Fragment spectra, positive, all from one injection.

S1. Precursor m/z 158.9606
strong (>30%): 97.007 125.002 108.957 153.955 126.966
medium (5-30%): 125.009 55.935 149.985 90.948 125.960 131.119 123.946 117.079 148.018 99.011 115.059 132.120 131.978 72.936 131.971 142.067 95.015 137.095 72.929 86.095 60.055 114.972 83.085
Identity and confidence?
Likely inorganic or metal-containing ion. A better scan would help confirm this. Confidence 0.78. It comes off at 7.2 min.

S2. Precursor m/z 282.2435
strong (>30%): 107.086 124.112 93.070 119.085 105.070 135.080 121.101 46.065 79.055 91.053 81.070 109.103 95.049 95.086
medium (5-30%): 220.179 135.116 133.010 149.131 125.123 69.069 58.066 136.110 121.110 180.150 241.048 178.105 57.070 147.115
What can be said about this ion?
Ion formula probably C17H32NO2+. A better scan would help confirm this. Confidence 0.84. It comes off at 7.2 min.
Assigned peaks: 135.116 C10H15+ | 135.080 C9H11O+ | 124.112 C8H14N+ | 121.101 C9H13+ | 119.085 C9H11+ | 107.086 C8H11+ | 105.070 C8H9+ | 95.086 C7H11+ | 95.049 C6H7O+ | 93.070 C7H9+ | 81.070 C6H9+ | 79.055 C6H7+ | 69.069 C5H9+ | 58.066 C3H8N+ | 57.070 C4H9+ | 46.065 C2H8N+

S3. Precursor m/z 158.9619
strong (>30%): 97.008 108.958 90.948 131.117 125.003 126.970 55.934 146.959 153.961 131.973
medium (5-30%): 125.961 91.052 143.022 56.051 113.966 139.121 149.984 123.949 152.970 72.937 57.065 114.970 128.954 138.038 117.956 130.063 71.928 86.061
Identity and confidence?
Likely inorganic or metal-containing ion. Confidence 0.80. It comes off at 7.2 min.

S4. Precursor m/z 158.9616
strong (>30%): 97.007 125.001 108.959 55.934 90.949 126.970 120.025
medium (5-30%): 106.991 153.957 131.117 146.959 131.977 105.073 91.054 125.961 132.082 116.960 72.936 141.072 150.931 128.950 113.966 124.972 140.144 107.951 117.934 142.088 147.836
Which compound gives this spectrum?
Likely inorganic or metal-containing ion. Confidence 0.80. It comes off at 7.2 min.

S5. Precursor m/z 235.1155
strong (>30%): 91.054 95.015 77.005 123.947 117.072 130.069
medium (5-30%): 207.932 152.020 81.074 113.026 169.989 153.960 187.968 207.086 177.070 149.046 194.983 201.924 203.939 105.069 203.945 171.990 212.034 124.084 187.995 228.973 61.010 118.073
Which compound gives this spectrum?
Low-mass fragments fit 105.069 C8H9+, 91.054 C7H7+. It comes off at 7.3 min.

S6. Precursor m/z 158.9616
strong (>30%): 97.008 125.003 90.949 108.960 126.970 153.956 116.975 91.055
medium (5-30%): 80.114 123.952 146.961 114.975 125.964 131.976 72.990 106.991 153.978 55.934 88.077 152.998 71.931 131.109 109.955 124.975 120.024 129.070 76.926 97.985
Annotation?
Likely inorganic or metal-containing ion. A better scan would help confirm this. Confidence 0.78. It comes off at 7.3 min.

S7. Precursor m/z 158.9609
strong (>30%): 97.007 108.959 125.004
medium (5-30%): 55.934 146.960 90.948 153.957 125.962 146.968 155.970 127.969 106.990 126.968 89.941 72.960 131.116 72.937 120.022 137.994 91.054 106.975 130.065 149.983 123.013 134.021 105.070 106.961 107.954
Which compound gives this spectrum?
Likely inorganic or metal-containing ion. Confidence 0.80. It comes off at 7.3 min.

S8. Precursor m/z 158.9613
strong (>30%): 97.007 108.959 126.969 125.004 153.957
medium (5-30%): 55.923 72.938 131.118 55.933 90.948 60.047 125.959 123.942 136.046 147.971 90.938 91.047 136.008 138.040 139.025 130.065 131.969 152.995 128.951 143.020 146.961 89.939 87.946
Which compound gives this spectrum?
Likely inorganic or metal-containing ion. A better scan would help confirm this. Confidence 0.78. It comes off at 7.3 min.

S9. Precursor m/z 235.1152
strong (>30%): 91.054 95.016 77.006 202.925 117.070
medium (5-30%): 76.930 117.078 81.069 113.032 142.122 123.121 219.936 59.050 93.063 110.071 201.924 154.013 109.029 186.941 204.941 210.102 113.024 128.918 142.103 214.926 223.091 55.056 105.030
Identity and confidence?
Low-mass fragments fit 117.070 C9H9+, 91.054 C7H7+, 81.069 C6H9+. It comes off at 7.3 min.

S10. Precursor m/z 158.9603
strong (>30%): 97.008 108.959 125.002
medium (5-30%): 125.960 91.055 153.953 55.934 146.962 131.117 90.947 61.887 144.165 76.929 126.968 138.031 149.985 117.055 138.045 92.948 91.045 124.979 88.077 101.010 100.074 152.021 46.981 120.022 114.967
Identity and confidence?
Likely inorganic or metal-containing ion. A better scan would help confirm this. Confidence 0.72. It comes off at 7.4 min.

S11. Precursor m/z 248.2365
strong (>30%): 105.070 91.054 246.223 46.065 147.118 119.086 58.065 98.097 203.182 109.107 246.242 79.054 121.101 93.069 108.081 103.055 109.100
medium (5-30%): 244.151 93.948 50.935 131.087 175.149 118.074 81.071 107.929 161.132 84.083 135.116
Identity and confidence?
Low-mass fragments fit 161.132 C12H17+, 147.118 C11H15+, 121.101 C9H13+, 119.086 C9H11+, 108.081 C7H10N+, 105.070 C8H9+, 98.097 C6H12N+, 93.069 C7H9+, 91.054 C7H7+, 81.071 C6H9+, 79.054 C6H7+, 58.065 C3H8N+, 46.065 C2H8N+. It comes off at 7.4 min.

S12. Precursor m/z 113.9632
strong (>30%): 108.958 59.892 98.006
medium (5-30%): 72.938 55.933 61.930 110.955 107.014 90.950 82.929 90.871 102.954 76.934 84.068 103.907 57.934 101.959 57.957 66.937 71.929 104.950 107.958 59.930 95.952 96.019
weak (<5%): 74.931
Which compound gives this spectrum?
Likely inorganic or metal-containing ion. Confidence 0.65. It comes off at 7.4 min.

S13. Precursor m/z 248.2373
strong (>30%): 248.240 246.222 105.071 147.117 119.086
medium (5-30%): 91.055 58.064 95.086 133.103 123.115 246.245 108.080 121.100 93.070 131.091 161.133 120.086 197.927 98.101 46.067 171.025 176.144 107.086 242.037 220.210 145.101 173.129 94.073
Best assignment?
Tentative formulas, best first: C17H30N+, score 0.81. If C17H30N+: main product ions: 176.144 C12H18N+, 161.133 C12H17+, 147.117 C11H15+, 119.086 C9H11+, 108.080 C7H10N+, 107.086 C8H11+, 105.071 C8H9+, 95.086 C7H11+, 93.070 C7H9+, 91.055 C7H7+. It comes off at 7.4 min.

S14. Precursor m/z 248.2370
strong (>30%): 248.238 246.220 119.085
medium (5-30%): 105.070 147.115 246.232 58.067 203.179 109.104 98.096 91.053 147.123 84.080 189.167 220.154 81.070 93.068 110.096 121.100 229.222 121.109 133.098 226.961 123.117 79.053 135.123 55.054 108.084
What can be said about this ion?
Ion formula probably C17H30N+. It comes off at 7.4 min.

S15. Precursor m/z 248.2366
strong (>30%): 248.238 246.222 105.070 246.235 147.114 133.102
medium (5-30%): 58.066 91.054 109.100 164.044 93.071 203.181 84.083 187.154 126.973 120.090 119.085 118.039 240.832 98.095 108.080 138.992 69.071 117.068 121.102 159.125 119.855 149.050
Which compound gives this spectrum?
Ion formula C17H30N+; adduct and structure open. It comes off at 7.4 min.

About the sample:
Species: Dictyotales
Instrument: UHPLC-ESI-MS qTof
Preparation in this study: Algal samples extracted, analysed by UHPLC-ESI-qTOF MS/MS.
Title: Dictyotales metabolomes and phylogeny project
